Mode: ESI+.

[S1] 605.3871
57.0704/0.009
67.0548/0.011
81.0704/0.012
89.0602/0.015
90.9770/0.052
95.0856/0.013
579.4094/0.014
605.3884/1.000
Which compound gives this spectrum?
Small ions: 95.0856 C7H11+, 89.0602 C4H9O2+, 81.0704 C6H9+, 67.0548 C5H7+, 57.0704 C4H9+. RT = 62.2 min

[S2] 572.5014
57.0705/0.093 C4H9+
59.0499/0.196 C3H7O+
81.0703/0.080 C6H9+
89.0601/0.122
93.0702/0.032 C7H9+
95.0856/0.080 C7H11+
109.1016/0.035 C8H13+
117.0914/0.076 C6H13O2+
290.2452/0.033
572.5014/1.000 precursor
Best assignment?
Likely formula C35H67NO3 ([M+Na]+, ion C35H67NNaO3+). RT = 62.3 min

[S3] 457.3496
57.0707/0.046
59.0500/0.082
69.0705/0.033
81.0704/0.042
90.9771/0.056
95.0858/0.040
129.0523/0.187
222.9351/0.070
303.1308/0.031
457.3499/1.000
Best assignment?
Small ions: 95.0858 C7H11+, 81.0704 C6H9+, 69.0705 C5H9+. RT = 62.3 min

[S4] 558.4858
57.0342/0.115 C3H5O+
59.0499/0.931 C3H7O+
83.0865/0.028
90.9772/0.041
115.0755/0.029
117.0911/0.257 C6H13O2+
175.1334/0.026
362.7829/0.031
439.3371/0.039
558.4855/1.000 precursor
Identity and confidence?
Probably Cer 34:2;O2, C34H65NO3, as [M+Na]+. Another ion of the same compound would help confirm this. RT = 62.4 min

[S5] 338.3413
57.0707/0.657 C4H9+
69.0706/0.521 C5H9+
83.0861/0.658 C6H11+
95.0859/0.563 C7H11+
97.1019/0.523 C7H13+
109.1016/0.489 C8H13+
135.1169/0.516 C10H15+
256.8782/0.496
270.8760/0.622
300.8680/1.000
Best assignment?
Composition C22H44NO+; not identified further. RT = 62.4 min

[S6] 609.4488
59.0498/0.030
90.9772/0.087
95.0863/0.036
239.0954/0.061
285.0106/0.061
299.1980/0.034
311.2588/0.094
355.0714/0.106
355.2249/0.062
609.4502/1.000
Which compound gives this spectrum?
Composition C37H62NaO5+; not identified further. RT = 62.4 min

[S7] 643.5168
67.0548/0.054 C5H7+
69.0705/0.045 C5H9+
81.0705/0.086 C6H9+
83.0862/0.050 C6H11+
95.0861/0.076 C7H11+
262.2529/0.505 C18H32N+
280.2634/0.184
500.4828/1.000 C34H62NO+
501.4871/0.138
518.4937/0.235 C34H64NO2+
What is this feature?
Tentatively CCCCCCCCCC=CCCC=CC(O)C(COP(=O)(O)CCN)NC(=O)CCCCCCCCCCCCCCC or a related isomer (C36H71N2O5P, [M+H]+). Likely class: Sphingolipids. RT = 62.4 min.
Candidates for C36H71N2O5P [M+H]+, with the chance of each: 28% CCCCCCCCCC=CCCC=CC(O)C(COP(=O)(O)CCN)NC(=O)CCCCCCCCCCCCCCC; 72% not listed

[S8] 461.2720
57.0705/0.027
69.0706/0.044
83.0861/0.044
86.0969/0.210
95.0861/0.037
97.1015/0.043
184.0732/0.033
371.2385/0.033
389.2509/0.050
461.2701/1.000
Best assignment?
Small ions: 97.1015 C7H13+, 95.0861 C7H11+, 86.0969 C5H12N+, 83.0861 C6H11+, 69.0706 C5H9+, 57.0705 C4H9+. RT = 62.4 min

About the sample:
Organism or sample type: Vulcanidas insolatus
Instrument: Q Exactive
Preparation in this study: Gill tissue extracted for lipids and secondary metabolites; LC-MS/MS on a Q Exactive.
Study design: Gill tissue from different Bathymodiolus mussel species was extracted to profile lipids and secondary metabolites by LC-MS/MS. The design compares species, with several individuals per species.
Material: gill tissue
Dataset: Bathymodiolus comp
